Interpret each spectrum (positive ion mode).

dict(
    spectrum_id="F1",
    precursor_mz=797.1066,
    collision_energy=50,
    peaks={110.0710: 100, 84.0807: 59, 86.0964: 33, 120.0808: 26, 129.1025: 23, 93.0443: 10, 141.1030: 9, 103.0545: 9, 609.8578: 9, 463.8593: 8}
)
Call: Fragments with one fitting formula: 129.1025 C6H13N2O+, 120.0808 C8H10N+, 110.0710 C5H8N3+, 103.0545 C8H7+, 93.0443 C5H5N2+, 86.0964 C5H12N+, 84.0807 C5H10N+. Commonly read as 120.0808 (phenylalanine immonium), 110.0710 (histidine immonium), 86.0964 (leucine or isoleucine immonium), though other structures fit. Formula: undetermined. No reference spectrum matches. The spectrum may be mixed. Elutes at 12.4 min.

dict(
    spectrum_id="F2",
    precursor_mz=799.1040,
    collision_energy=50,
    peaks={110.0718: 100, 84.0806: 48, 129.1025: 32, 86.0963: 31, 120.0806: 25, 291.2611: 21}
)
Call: Fragments with one fitting formula: 129.1025 C6H13N2O+, 120.0806 C8H10N+, 86.0963 C5H12N+, 84.0806 C5H10N+. Commonly read as 120.0806 (phenylalanine immonium), 86.0963 (leucine or isoleucine immonium), 84.0806 (lysine or pipecolate immonium), though other structures fit. Formula: undetermined. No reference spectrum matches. The spectrum may be mixed. Elutes at 12.7 min.

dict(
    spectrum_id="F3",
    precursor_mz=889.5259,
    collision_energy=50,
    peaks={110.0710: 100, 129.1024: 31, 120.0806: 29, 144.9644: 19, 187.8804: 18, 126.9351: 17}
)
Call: Fragments with one fitting formula: 129.1024 C6H13N2O+, 120.0806 C8H10N+, 110.0710 C5H8N3+. Commonly read as 120.0806 (phenylalanine immonium), 110.0710 (histidine immonium), though other structures fit. Formula: undetermined. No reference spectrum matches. The spectrum may be mixed. Elutes at 14.2 min.

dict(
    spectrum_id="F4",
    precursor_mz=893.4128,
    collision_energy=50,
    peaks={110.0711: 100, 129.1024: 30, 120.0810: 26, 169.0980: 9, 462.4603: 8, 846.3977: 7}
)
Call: Fragments with one fitting formula: 129.1024 C6H13N2O+, 120.0810 C8H10N+, 110.0711 C5H8N3+. Commonly read as 120.0810 (phenylalanine immonium), 110.0711 (histidine immonium), though other structures fit. Formula: undetermined. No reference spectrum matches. The spectrum may be mixed. Elutes at 13.5 min.

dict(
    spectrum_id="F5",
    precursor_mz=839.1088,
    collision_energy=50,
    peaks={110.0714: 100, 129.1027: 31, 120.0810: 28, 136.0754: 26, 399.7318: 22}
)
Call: Fragments with one fitting formula: 136.0754 C8H10NO+, 120.0810 C8H10N+, 110.0714 C5H8N3+. Commonly read as 136.0754 (tyrosine immonium), 120.0810 (phenylalanine immonium), 110.0714 (histidine immonium), though other structures fit. Formula: undetermined. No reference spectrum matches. The spectrum may be mixed. Elutes at 14.6 min.

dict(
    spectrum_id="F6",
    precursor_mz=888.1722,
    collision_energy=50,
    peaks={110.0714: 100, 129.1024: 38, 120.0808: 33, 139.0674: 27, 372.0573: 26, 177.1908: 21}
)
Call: Fragments with one fitting formula: 129.1024 C6H13N2O+, 120.0808 C8H10N+, 110.0714 C5H8N3+. Commonly read as 120.0808 (phenylalanine immonium), 110.0714 (histidine immonium), though other structures fit. Formula: undetermined. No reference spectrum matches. The spectrum may be mixed. Elutes at 14.5 min.

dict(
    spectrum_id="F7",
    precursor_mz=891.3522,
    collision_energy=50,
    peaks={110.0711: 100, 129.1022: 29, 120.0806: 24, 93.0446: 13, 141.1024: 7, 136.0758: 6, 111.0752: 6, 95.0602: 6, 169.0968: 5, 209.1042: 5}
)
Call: Fragments with one fitting formula: 169.0968 C8H13N2O2+, 141.1024 C7H13N2O+, 136.0758 C8H10NO+, 129.1022 C6H13N2O+, 120.0806 C8H10N+, 110.0711 C5H8N3+, 95.0602 C5H7N2+, 93.0446 C5H5N2+. Commonly read as 120.0806 (phenylalanine immonium), 110.0711 (histidine immonium), though other structures fit. Formula: undetermined. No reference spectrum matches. The spectrum may be mixed. Elutes at 14.3 min.

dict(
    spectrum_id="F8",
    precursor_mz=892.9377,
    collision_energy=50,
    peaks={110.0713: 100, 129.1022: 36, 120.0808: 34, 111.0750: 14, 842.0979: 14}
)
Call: Fragments with one fitting formula: 129.1022 C6H13N2O+, 120.0808 C8H10N+, 110.0713 C5H8N3+. Commonly read as 120.0808 (phenylalanine immonium), 110.0713 (histidine immonium), though other structures fit. Formula: undetermined. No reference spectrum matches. The spectrum may be mixed. Elutes at 12.7 min.

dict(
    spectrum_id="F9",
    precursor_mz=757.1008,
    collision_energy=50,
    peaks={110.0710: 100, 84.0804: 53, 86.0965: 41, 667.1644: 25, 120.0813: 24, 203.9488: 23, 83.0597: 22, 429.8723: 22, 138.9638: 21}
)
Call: Fragments with one fitting formula: 110.0710 C5H8N3+, 86.0965 C5H12N+, 84.0804 C5H10N+. Commonly read as 110.0710 (histidine immonium), 86.0965 (leucine or isoleucine immonium), 84.0804 (lysine or pipecolate immonium), though other structures fit. Formula: undetermined. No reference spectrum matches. The spectrum may be mixed. Elutes at 12.6 min.

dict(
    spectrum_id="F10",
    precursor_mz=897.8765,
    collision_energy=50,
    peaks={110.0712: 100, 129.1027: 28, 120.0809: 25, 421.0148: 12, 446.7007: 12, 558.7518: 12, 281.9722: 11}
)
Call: Fragments with one fitting formula: 120.0809 C8H10N+, 110.0712 C5H8N3+. Commonly read as 120.0809 (phenylalanine immonium), 110.0712 (histidine immonium), though other structures fit. Formula: undetermined. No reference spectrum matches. Elutes at 14.1 min.

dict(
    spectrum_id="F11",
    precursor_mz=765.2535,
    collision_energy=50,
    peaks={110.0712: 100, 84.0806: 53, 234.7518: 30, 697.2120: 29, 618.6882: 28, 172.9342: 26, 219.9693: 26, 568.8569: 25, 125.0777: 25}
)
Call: Fragments with one fitting formula: 110.0712 C5H8N3+, 84.0806 C5H10N+. Commonly read as 110.0712 (histidine immonium), 84.0806 (lysine or pipecolate immonium), though other structures fit. Formula: undetermined. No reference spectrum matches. Elutes at 14.7 min.

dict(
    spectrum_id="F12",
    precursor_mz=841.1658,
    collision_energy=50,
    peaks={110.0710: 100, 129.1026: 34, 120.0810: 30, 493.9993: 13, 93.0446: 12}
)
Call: Fragments with one fitting formula: 120.0810 C8H10N+, 110.0710 C5H8N3+, 93.0446 C5H5N2+. Commonly read as 120.0810 (phenylalanine immonium), 110.0710 (histidine immonium), though other structures fit. Formula: undetermined. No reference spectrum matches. The spectrum may be mixed. Elutes at 11.2 min.

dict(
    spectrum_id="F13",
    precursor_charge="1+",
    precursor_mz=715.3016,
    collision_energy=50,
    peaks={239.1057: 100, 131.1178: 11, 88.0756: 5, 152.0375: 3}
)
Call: Fragments with one fitting formula: 131.1178 C6H15N2O+, 88.0756 C4H10NO+. Formula: undetermined. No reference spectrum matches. Elutes at 9.7 min.

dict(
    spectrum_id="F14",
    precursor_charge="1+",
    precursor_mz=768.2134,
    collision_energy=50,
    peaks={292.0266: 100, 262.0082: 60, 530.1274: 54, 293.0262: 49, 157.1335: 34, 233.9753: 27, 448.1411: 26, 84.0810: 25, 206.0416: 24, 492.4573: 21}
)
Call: Fragments with one fitting formula: 157.1335 C8H17N2O+, 84.0810 C5H10N+. Commonly read as 84.0810 (lysine or pipecolate immonium), though other structures fit. Formula: undetermined. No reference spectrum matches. Elutes at 9.7 min.

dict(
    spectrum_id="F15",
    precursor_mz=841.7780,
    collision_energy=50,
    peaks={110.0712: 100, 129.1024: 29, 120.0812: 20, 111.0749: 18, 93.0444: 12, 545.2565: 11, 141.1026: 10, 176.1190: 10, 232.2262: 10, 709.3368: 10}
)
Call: Fragments with one fitting formula: 129.1024 C6H13N2O+, 110.0712 C5H8N3+, 93.0444 C5H5N2+. Commonly read as 110.0712 (histidine immonium), though other structures fit. Formula: undetermined. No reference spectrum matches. Elutes at 11.9 min.

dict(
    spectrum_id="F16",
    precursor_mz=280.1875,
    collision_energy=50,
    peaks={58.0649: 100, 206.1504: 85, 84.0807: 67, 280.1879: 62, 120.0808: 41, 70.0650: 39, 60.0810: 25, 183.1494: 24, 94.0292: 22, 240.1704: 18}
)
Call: Fragments with one fitting formula: 84.0807 C5H10N+, 70.0650 C4H8N+, 60.0810 C3H10N+, 58.0649 C3H8N+. Commonly read as 84.0807 (lysine or pipecolate immonium), 70.0650 (proline immonium), though other structures fit. Formula: undetermined. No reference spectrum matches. Elutes at 9.6 min.

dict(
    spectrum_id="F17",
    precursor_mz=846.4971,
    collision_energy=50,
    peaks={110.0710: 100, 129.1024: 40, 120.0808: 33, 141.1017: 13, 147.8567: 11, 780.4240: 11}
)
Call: Fragments with one fitting formula: 141.1017 C7H13N2O+, 129.1024 C6H13N2O+, 120.0808 C8H10N+, 110.0710 C5H8N3+. Commonly read as 120.0808 (phenylalanine immonium), 110.0710 (histidine immonium), though other structures fit. Formula: undetermined. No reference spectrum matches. Elutes at 14.2 min.

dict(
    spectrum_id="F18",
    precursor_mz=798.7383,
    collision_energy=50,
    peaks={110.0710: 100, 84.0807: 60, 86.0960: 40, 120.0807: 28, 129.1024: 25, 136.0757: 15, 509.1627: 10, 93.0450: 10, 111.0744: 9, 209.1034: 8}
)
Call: Fragments with one fitting formula: 136.0757 C8H10NO+, 129.1024 C6H13N2O+, 120.0807 C8H10N+, 110.0710 C5H8N3+, 93.0450 C5H5N2+, 86.0960 C5H12N+, 84.0807 C5H10N+. Commonly read as 120.0807 (phenylalanine immonium), 110.0710 (histidine immonium), 86.0960 (leucine or isoleucine immonium), though other structures fit. Formula: undetermined. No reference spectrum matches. Elutes at 14.1 min.

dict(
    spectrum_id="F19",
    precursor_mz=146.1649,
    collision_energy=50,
    peaks={72.0808: (100, "C4H10N+"), 58.0651: (20, "C3H8N+"), 112.1121: 14, 66.8510: 12, 76.5036: 10}
)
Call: [M+H]+ of C7H19N3; probably spermidine, NCCCCNCCCN or a near isomer. (p = 0.84). Elutes at 13.6 min.
Possible structures for C7H19N3 [M+H]+ (probability): 45% spermidine, NCCCCNCCCN | 55% something else

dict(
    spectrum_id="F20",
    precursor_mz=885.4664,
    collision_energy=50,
    peaks={110.0713: (100, "C5H8N3+"), 120.0809: (39, "C8H10N+"), 204.9196: 29, 524.4890: 25}
)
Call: Tentative composition C39H61N14O10+. Another ion of the same compound would help confirm this. (p = 0.70) The spectrum may be mixed. Elutes at 13.8 min.

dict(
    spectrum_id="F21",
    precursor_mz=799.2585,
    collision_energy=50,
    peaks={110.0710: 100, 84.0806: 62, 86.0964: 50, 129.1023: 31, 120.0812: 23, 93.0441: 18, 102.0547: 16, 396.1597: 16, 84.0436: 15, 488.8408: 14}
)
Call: Fragments with one fitting formula: 129.1023 C6H13N2O+, 110.0710 C5H8N3+, 102.0547 C4H8NO2+, 86.0964 C5H12N+, 84.0806 C5H10N+. Commonly read as 110.0710 (histidine immonium), 86.0964 (leucine or isoleucine immonium), 84.0806 (lysine or pipecolate immonium), though other structures fit. Formula: undetermined. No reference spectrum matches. The spectrum may be mixed. Elutes at 12.9 min.

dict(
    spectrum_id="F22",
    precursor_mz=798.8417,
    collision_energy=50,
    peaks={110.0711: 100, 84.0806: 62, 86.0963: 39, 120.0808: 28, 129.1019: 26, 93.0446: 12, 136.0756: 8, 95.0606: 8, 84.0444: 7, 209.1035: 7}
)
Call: Fragments with one fitting formula: 136.0756 C8H10NO+, 129.1019 C6H13N2O+, 120.0808 C8H10N+, 110.0711 C5H8N3+, 95.0606 C5H7N2+, 93.0446 C5H5N2+, 86.0963 C5H12N+, 84.0806 C5H10N+, 84.0444 C4H6NO+. Commonly read as 120.0808 (phenylalanine immonium), 110.0711 (histidine immonium), 86.0963 (leucine or isoleucine immonium), though other structures fit. Formula: undetermined. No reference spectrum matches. The spectrum may be mixed. Elutes at 14.7 min.

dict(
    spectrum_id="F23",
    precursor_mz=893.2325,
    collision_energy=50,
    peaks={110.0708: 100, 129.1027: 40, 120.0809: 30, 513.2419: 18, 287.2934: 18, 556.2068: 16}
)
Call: Fragments with one fitting formula: 120.0809 C8H10N+, 110.0708 C5H8N3+. Commonly read as 120.0809 (phenylalanine immonium), 110.0708 (histidine immonium), though other structures fit. Formula: undetermined. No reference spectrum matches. Elutes at 12.4 min.

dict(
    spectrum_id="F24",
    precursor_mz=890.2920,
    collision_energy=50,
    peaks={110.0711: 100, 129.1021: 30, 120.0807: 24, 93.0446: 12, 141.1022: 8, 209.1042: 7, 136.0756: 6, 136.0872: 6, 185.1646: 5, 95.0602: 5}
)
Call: Fragments with one fitting formula: 141.1022 C7H13N2O+, 136.0872 C7H10N3+, 136.0756 C8H10NO+, 129.1021 C6H13N2O+, 120.0807 C8H10N+, 110.0711 C5H8N3+, 95.0602 C5H7N2+, 93.0446 C5H5N2+. Commonly read as 120.0807 (phenylalanine immonium), 110.0711 (histidine immonium), though other structures fit. Formula: undetermined. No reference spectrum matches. The spectrum may be mixed. Elutes at 14.8 min.

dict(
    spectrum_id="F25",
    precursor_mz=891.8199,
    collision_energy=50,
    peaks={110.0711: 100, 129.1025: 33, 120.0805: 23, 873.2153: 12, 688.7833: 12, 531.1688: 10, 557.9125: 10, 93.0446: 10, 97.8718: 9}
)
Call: Fragments with one fitting formula: 129.1025 C6H13N2O+, 120.0805 C8H10N+, 110.0711 C5H8N3+, 93.0446 C5H5N2+. Commonly read as 120.0805 (phenylalanine immonium), 110.0711 (histidine immonium), though other structures fit. Formula: undetermined. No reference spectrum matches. Elutes at 13.4 min.

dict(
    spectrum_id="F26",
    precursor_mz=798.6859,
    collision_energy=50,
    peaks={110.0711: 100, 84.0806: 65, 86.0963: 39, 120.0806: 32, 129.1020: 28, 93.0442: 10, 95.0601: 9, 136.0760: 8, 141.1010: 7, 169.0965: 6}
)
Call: Fragments with one fitting formula: 169.0965 C8H13N2O2+, 136.0760 C8H10NO+, 129.1020 C6H13N2O+, 120.0806 C8H10N+, 110.0711 C5H8N3+, 95.0601 C5H7N2+, 93.0442 C5H5N2+, 86.0963 C5H12N+, 84.0806 C5H10N+. Commonly read as 120.0806 (phenylalanine immonium), 110.0711 (histidine immonium), 86.0963 (leucine or isoleucine immonium), though other structures fit. Formula: undetermined. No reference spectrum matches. The spectrum may be mixed. Elutes at 14.5 min.

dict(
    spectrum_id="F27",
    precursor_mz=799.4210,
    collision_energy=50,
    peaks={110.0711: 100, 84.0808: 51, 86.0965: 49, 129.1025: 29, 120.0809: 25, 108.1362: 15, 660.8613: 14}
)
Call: Fragments with one fitting formula: 129.1025 C6H13N2O+, 120.0809 C8H10N+, 110.0711 C5H8N3+, 86.0965 C5H12N+, 84.0808 C5H10N+. Commonly read as 120.0809 (phenylalanine immonium), 110.0711 (histidine immonium), 86.0965 (leucine or isoleucine immonium), though other structures fit. Formula: undetermined. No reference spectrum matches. The spectrum may be mixed. Elutes at 12.7 min.

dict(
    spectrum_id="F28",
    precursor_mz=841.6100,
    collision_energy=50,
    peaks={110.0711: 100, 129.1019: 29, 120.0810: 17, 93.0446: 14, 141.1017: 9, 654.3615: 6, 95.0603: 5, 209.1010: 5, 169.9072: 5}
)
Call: Fragments with one fitting formula: 141.1017 C7H13N2O+, 129.1019 C6H13N2O+, 120.0810 C8H10N+, 110.0711 C5H8N3+, 95.0603 C5H7N2+, 93.0446 C5H5N2+. Commonly read as 120.0810 (phenylalanine immonium), 110.0711 (histidine immonium), though other structures fit. Formula: undetermined. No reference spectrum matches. The spectrum may be mixed. Elutes at 12.2 min.

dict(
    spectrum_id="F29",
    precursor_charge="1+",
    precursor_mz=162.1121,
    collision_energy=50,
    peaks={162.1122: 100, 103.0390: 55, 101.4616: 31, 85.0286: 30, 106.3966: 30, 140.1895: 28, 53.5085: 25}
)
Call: Composition C7H16NO3+; not identified further. A better scan would help confirm this. Elutes at 10.1 min.

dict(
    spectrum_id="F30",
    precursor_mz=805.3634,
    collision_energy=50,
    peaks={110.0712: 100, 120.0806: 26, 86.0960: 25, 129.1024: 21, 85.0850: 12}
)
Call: Fragments with one fitting formula: 129.1024 C6H13N2O+, 120.0806 C8H10N+, 110.0712 C5H8N3+, 86.0960 C5H12N+. Commonly read as 120.0806 (phenylalanine immonium), 110.0712 (histidine immonium), 86.0960 (leucine or isoleucine immonium), though other structures fit. Formula: undetermined. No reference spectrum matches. The spectrum may be mixed. Elutes at 14.4 min.

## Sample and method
Organism: Homo sapiens (uninfected)
Instrument: Thermo Orbitrap Exploris 240
Material: red blood cells
Dose: 41 µM
Time: 8 h
Health: uninfected
Sample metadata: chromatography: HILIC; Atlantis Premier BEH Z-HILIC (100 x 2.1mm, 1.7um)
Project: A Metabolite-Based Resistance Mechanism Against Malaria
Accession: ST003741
